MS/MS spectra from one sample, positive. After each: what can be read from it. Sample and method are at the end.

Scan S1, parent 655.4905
"81.070","3"[C6H9+] "83.086","1"[C6H11+] "93.071","1"[C7H9+] "95.086","3"[C7H11+] "109.101","2"[C8H13+]
"119.087","1"[C9H11+] "133.102","1"[C10H13+] "135.118","1" "179.145","1" "301.213","3"[C18H30NaO2+]
"302.219","1" "303.231","3" "319.224","8"[C18H32NaO3+] "320.233","2" "337.273","4"
"375.252","5" "376.261","1" "655.491","100"[C39H68NaO6+ (precursor)]
Annotation?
Tentative composition C39H68NaO6+. RT = 381 s

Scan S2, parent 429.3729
"81.070","9"[C6H9+] "83.086","4"[C6H11+] "95.086","11"[C7H11+] "107.087","4"[C8H11+] "109.101","7"[C8H13+]
"121.102","3" "123.118","4" "135.118","4" "157.103","4" "159.119","5"
"163.151","3" "165.091","7"[C10H13O2+] "167.072","4" "175.112","9"[C12H15O+] "393.359","4"
"411.362","9"[C29H47O+ loss of H2O] "412.374","4" "429.373","100"[C29H49O2+ (precursor)]
Annotation?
Ion C29H49O2+, likely [M+H]+ of C29H48O2; structure open. Class: Steroids and steroid derivatives. RT = 382 s.
Ranked candidates for C29H48O2 [M+H]+: CCC(CCC(C)C1CCC2C3C(=O)C=C4CC(O)CCC4(C)C3CCC12C)C(C)C, p=0.24; 6alpha-hydroxystigmast-4-en-3-one, CCC(CCC(C)C1CCC2C3CC(O)C4=CC(=O)CCC4(C)C3CCC12C)C(C)C, p=0.10; CCC(CCC(C)C1CCC2C3C(C=O)=C4CC(O)CCC4(C)C3CCC12C)C(C)C, p=0.05; none of these, p=0.61

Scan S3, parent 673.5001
"81.071","5"[C6H9+] "83.086","2"[C6H11+] "86.097","1" "93.071","2"[C7H9+] "95.086","6"[C7H11+]
"107.086","1"[C8H11+] "109.102","3"[C8H13+] "121.102","2"[C9H13+] "135.118","1" "179.145","2"
"335.219","24"[C18H32NaO4+] "336.223","6" "339.296","4" "391.247","7" "575.515","4"
"576.518","1" "613.497","3" "673.502","100"[C39H70NaO7+ (precursor)]
Which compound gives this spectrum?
Tentative composition C39H70NaO7+. This ion alone may not settle the call. RT = 383 s

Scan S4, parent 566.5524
"81.070","26"[C6H9+] "83.086","13"[C6H11+] "95.086","26"[C7H11+] "97.101","10"[C7H13+] "109.101","17"[C8H13+]
"119.086","11"[C9H11+] "121.101","10"[C9H13+] "123.117","14"[C9H15+] "133.101","9"[C10H13+] "266.284","44"[C18H36N+]
"267.288","9" "282.278","13"[C18H36NO+] "284.294","63"[C18H38NO+] "285.298","14" "302.304","10"[C18H40NO2+]
"368.353","19"[C23H46NO2+ loss of C13H26O] "548.540","100"[C36H70NO2+ loss of H2O] "549.543","49"
What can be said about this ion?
A weak lead: Cer 36:1;O2, C36H71NO3, [M+H]+. RT = 383 s

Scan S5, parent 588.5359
"81.070","8"[C6H9+] "83.086","3" "93.070","4" "95.086","9"[C7H11+] "98.060","3"
"109.101","7"[C8H13+] "121.101","4" "123.117","3" "173.118","3" "277.216","4"[C18H29O2+]
"306.278","35" "307.283","9" "308.294","100" "309.299","23" "324.290","6"[C20H38NO2+]
"326.305","21"[C20H40NO2+] "327.309","5" "588.538","11"[C36H71NNaO3+ (precursor)]
What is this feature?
A weak lead: Cer 36:1;O2, C36H71NO3, [M+Na]+. This ion alone may not settle the call. RT = 383 s

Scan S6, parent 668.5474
"81.070","54"[C6H9+] "83.086","34"[C6H11+] "93.071","32"[C7H9+] "95.086","65"[C7H11+] "107.087","25"
"109.101","47"[C8H13+] "119.087","32" "121.102","27" "135.119","29" "149.135","28"
"269.179","23"[C18H23NO+•] "293.211","50"[C18H29O3+] "294.219","29"[C18H30O3+•] "339.289","100"[C21H39O3+] "340.294","35"
"493.387","36"[C30H53O5+ loss of C9H21NO2] "533.420","69" "534.432","30"[C33H58O5+•]
What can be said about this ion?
Tentative composition C39H74NO7+. RT = 384 s

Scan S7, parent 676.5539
"81.070","80"[C6H9+] "83.086","26"[C6H11+] "93.070","39"[C7H9+] "95.086","50"[C7H11+] "99.081","30"[C6H11O+]
"105.071","23"[C8H9+] "107.086","37"[C8H11+] "109.102","26"[C8H13+] "119.087","20" "121.101","44"[C9H13+]
"135.117","31"[C10H15+] "179.143","100"[C12H19O+] "277.216","64"[C18H29O2+] "337.274","97"[C21H37O3+] "338.277","26"
"351.259","23" "613.482","85"[C39H65O5+ loss of C2H9NO] "614.487","56"[C39H66O5+•]
Annotation?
Tentative composition C41H74NO6+. RT = 384 s

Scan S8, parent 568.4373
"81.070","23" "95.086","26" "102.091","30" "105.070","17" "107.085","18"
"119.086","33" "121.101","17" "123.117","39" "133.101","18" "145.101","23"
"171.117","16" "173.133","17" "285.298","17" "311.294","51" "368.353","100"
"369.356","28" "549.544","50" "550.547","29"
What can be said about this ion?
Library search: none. No formula scored well. Small ions: 173.133 C13H17+, 171.117 C13H15+, 145.101 C11H13+, 133.101 C10H13+, 123.117 C9H15+, 121.101 C9H13+, 119.086 C9H11+, 107.085 C8H11+, 105.070 C8H9+, 95.086 C7H11+, 81.070 C6H9+. RT = 385 s

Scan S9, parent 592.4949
"79.055","16"[C6H7+] "81.070","34"[C6H9+] "93.070","23"[C7H9+] "95.086","27"[C7H11+] "97.101","22"[C7H13+]
"107.085","19"[C8H11+] "109.101","18"[C8H13+] "121.101","19"[C9H13+] "125.096","19"[C8H13O+] "151.112","14"[C10H15O+]
"161.133","15"[C12H17+] "165.128","16"[C11H17O+] "189.112","20"[C9H17O4+] "277.216","96"[C18H29O2+] "278.219","19"
"295.226","100"[C18H31O3+] "296.230","24" "310.311","15"[C20H40NO+]
Best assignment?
Ion C36H66NO5+, likely [M+NH4]+ of C36H62O5; structure open. RT = 386 s

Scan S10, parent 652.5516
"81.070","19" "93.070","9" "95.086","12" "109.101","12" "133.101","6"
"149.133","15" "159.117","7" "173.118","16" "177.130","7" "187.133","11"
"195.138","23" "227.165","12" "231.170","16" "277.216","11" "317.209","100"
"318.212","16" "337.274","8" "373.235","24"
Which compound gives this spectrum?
Tentative composition C39H74NO6+. This scan alone may not settle the call. RT = 386 s

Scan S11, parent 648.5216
"79.055","20"[C6H7+] "81.070","49"[C6H9+] "93.070","30"[C7H9+] "95.086","41"[C7H11+] "107.086","26"[C8H11+]
"109.101","26"[C8H13+] "121.101","21"[C9H13+] "133.102","19"[C10H13+] "135.117","22"[C10H15+] "149.133","23"[C11H17+]
"151.112","39"[C10H15O+] "179.143","24"[C12H19O+] "277.216","100"[C18H29O2+] "337.273","73"[C21H37O3+] "338.277","20"
"351.253","23"[C21H35O4+] "613.482","80"[C39H65O5+ loss of H2O + NH3] "614.487","44"[C39H66O5+•]
Annotation?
Tentative composition C39H70NO6+. RT = 387 s

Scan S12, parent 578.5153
"81.070","29"[C6H9+] "83.086","11"[C6H11+] "93.070","16"[C7H9+] "95.086","37"[C7H11+] "107.086","11"[C8H11+]
"109.101","19"[C8H13+] "121.101","15"[C9H13+] "133.101","12"[C10H13+] "262.253","61"[C18H32N+] "263.261","10"
"280.263","50"[C18H34NO+] "281.267","12" "298.273","42"[C18H36NO2+] "316.284","16"[C18H38NO3+] "542.493","15"[C36H64NO2+ loss of 2 H2O]
"560.504","100"[C36H66NO3+ loss of H2O] "561.507","47" "578.515","15"[C36H68NO4+ (precursor)]
Best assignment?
Ion C36H68NO4+, likely [M+H]+ of C36H67NO4; structure open. RT = 387 s

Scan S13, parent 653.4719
"81.071","3"[C6H9+] "83.086","2"[C6H11+] "93.071","1" "95.087","3"[C7H11+] "107.087","2"[C8H11+]
"109.102","3"[C8H13+] "119.086","1" "121.103","2" "165.093","2" "217.126","2"
"231.171","6"[C14H24NaO+] "317.174","2" "317.209","40"[C18H30NaO3+] "318.212","8" "337.280","3"
"373.236","11" "374.245","3" "653.476","100"[C39H66NaO6+ (precursor)]
Which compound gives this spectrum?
Ion C39H66NaO6+, likely [M+Na]+ of C39H66O6; structure open. RT = 388 s

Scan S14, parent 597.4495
"79.055","2"[C6H7+] "81.070","6"[C6H9+] "83.086","1"[C6H11+] "91.054","1"[C7H7+] "93.070","3"[C7H9+]
"95.086","6"[C7H11+] "107.086","2"[C8H11+] "109.101","3"[C8H13+] "119.086","1"[C9H11+] "121.101","2"[C9H13+]
"123.117","1"[C9H15+] "133.101","2"[C10H13+] "135.117","1"[C10H15+] "317.209","26"[C18H30NaO3+] "318.212","6"
"447.355","1" "497.368","1" "597.449","100"[C36H62NaO5+ (precursor)]
Best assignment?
Tentative composition C36H62NaO5+. RT = 388 s.
Ranked candidates for C36H62O5 [M+Na]+: CCCCCC=CCC=CCCCCCCCC(=O)OOOC(=O)CCCCCCCC=CCC=CCCCCC, p=0.18; CCC=CCC=CCC(O)CCCCCCCCC(=O)OC(CC=CCC=CCC)CCCCCCCCC(=O)O, p=0.05; none of these, p=0.77

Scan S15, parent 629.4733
"81.070","13"[C6H9+] "93.071","7"[C7H9+] "95.086","8"[C7H11+] "107.086","8"[C8H11+] "109.102","6"[C8H13+]
"121.102","5"[C9H13+] "133.103","7" "149.134","5" "195.140","6" "209.115","7"[C10H18NaO3+]
"249.146","12"[C13H22NaO3+] "277.216","12" "317.214","5" "337.279","6" "349.235","99"
"350.238","17" "613.485","8" "629.475","100"[C37H66NaO6+ (precursor)]
Annotation?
Ion C37H66NaO6+, likely [M+Na]+ of C37H66O6; structure open. RT = 389 s.
Ranked candidates for C37H66O6 [M+Na]+: muricin I, CCCCCC=CCCC(O)C(O)CCCCC(O)C1CCC(CCCCCCCCCCCCC2=CC(C)OC2=O)O1, p=0.07; none of these, p=0.93

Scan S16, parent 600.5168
"79.054","22"[C6H7+] "81.070","88"[C6H9+] "83.086","21"[C6H11+] "93.070","41"[C7H9+] "95.086","70"[C7H11+]
"107.086","26"[C8H11+] "109.101","33"[C8H13+] "111.080","20"[C7H11O+] "121.101","30"[C9H13+] "133.101","26"[C10H13+]
"135.117","30"[C10H15+] "149.133","63"[C11H17+] "159.117","30"[C12H15+] "177.128","25"[C12H17O+] "195.138","100"[C12H19O2+]
"227.164","50"[C13H23O3+] "277.216","79"[C18H29O2+] "309.242","26"[C19H33O3+]
Identity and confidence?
Ion C35H70NO6+, likely [M+NH4]+ of C35H66O6; structure open. This scan alone may not settle the call. RT = 389 s

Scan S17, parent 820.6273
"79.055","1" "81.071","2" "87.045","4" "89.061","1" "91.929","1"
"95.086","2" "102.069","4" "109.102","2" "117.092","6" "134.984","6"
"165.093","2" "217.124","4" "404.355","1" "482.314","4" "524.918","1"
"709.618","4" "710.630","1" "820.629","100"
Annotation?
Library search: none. No formula scored well. Small ions: 95.086 C7H11+, 89.061 C4H9O2+, 87.045 C4H7O2+, 81.071 C6H9+, 79.055 C6H7+. Often a marker: 89.061 (polyethylene glycol unit); isomers are possible. RT = 390 s

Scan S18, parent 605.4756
"81.070","2"[C6H9+] "93.071","1"[C7H9+] "95.086","2"[C7H11+] "107.087","1" "109.102","1"
"121.103","1" "133.103","1" "135.118","1" "149.134","1" "209.118","1"
"235.130","4"[C12H20NaO3+] "249.146","4"[C13H22NaO3+] "277.221","1" "349.195","1" "349.235","27"[C19H34NaO4+]
"350.238","6" "605.476","100"[C35H66NaO6+ (precursor)]
Annotation?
Ion C35H66NaO6+, likely [M+Na]+ of C35H66O6; structure open. RT = 391 s

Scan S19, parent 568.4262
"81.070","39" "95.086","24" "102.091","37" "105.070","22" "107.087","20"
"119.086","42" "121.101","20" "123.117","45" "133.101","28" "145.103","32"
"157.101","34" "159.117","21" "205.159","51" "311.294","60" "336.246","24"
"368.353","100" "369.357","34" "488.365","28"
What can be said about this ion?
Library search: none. No formula scored well. Small ions: 159.117 C12H15+, 157.101 C12H13+, 133.101 C10H13+, 123.117 C9H15+, 121.101 C9H13+, 119.086 C9H11+, 105.070 C8H9+, 95.086 C7H11+, 81.070 C6H9+. RT = 391 s

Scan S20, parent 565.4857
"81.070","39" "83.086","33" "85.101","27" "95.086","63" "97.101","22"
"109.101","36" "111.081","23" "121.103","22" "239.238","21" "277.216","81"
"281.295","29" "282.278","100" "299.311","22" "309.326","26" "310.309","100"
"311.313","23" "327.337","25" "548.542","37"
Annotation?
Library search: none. No formula scored well. Small ions: 109.101 C8H13+, 97.101 C7H13+, 95.086 C7H11+, 85.101 C6H13+, 83.086 C6H11+, 81.070 C6H9+. RT = 392 s

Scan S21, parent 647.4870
"81.070","3"[C6H9+] "93.070","2"[C7H9+] "95.086","6"[C7H11+] "107.086","3"[C8H11+] "107.857","2"
"109.101","2"[C8H13+] "167.108","2" "194.200","2" "277.219","2" "296.295","3"
"306.282","3" "308.296","2" "337.276","2"[C21H37O3+] "391.245","15"[C23H35O5+] "392.251","3"
"441.502","2" "613.483","2" "647.490","100"[C39H67O7+ (precursor)]
What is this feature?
Tentative composition C39H67O7+. RT = 393 s.
Ranked candidates for C39H66O7 [M+H]+: CCCCCCCCCCCCC(OCOC)C1CCC(C(CC#CC=CCCCCCCCC2=CC(C)OC2=O)OCOC)O1, p=0.29; CCCCCCCCCCCCC1OC(C(CC#CC=CCCCCCCCC2=CC(C)OC2=O)OCOC)CCC1OCOC, p=0.05; CCCCCCCCCCC(OC(C)=O)C1CCC(C2CCC(C(=O)CCCCCCCCCCCCC3=CC(C)OC3=O)O2)O1, p=0.04; none of these, p=0.62

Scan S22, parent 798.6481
"81.070","6"[C6H9+] "93.071","4"[C7H9+] "94.066","5"[C6H8N+] "95.087","5"[C7H11+] "119.087","5"
"121.103","5" "156.966","5" "250.253","7"[C17H32N+] "262.227","5" "262.253","100"[C18H32N+]
"263.256","22" "280.268","8" "600.571","19"[C40H74NO2+ loss of C6H14O7] "601.574","10" "618.582","9"[C40H76NO3+ loss of C6H12O6]
"619.588","6" "731.461","27" "732.466","11"
Best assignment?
A weak lead: HexCer 40:2;O3, C46H87NO9, [M+H]+. This scan alone may not settle the call. RT = 394 s

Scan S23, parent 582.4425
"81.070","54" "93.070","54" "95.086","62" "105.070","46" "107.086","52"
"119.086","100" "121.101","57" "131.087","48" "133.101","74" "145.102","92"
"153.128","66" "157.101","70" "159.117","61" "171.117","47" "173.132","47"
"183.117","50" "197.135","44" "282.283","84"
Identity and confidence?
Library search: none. No formula scored well. Small ions: 173.132 C13H17+, 171.117 C13H15+, 159.117 C12H15+, 157.101 C12H13+, 145.102 C11H13+, 133.101 C10H13+, 121.101 C9H13+, 119.086 C9H11+, 107.086 C8H11+, 105.070 C8H9+, 95.086 C7H11+, 93.070 C7H9+, 81.070 C6H9+. RT = 395 s

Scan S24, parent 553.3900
"81.070","3" "95.086","3" "109.101","2" "263.198","5"[C15H28NaO2+] "279.232","4"
"313.180","100"[C15H30NaO3S+] "314.183","20" "315.178","5" "553.390","46"[C30H58NaO5S+ (precursor)]
Best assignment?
Ion C30H58NaO5S+, likely [M+Na]+ of C30H58O5S; structure open. RT = 396 s.
Ranked candidates for C30H58O5S [M+Na]+: Didodecyl 3,3'-sulphinylbispropionate, CCCCCCCCCCCCOC(=O)CC[S+]([O-])CCC(=O)OCCCCCCCCCCCC, p=0.37; none of these, p=0.63

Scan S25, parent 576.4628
"77.006","4"[C2H5OS+] "81.070","21"[C6H9+] "83.086","11"[C6H11+] "85.101","18"[C6H13+] "93.070","5"[C7H9+]
"95.086","21"[C7H11+] "97.101","13"[C7H13+] "105.001","100"[C3H5O2S+] "109.101","11"[C8H13+] "111.117","10"[C8H15+]
"123.011","8"[C3H7O3S+] "123.117","5"[C9H15+] "273.188","4"[C15H29O2S+] "291.198","4" "345.210","11"
"447.348","8"[C25H51O4S+ loss of C7H15NO] "531.408","7"[C30H59O5S+ loss of C2H7N] "532.413","4"
Which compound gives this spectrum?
Ion C32H66NO5S+, likely [M+NH4]+ of C32H62O5S; structure open. Class: Carboxylic acids and derivatives. RT = 397 s.
Ranked candidates for C32H62O5S [M+NH4]+: CCCCCCCCCCCCCCOC(=O)CCS(=O)CCC(=O)OCCCCCCCCCCCC (in silico), p=0.19; none of these, p=0.81

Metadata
Sample origin: Zea mays
Mass spectrometer: Q-Exactive
Preparation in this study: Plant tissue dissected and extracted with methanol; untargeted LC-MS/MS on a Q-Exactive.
Extract: methanol
Treatment: untreated control
Material: corn plant tissue
Study: Corn-Bacillus Interaction V
Keywords: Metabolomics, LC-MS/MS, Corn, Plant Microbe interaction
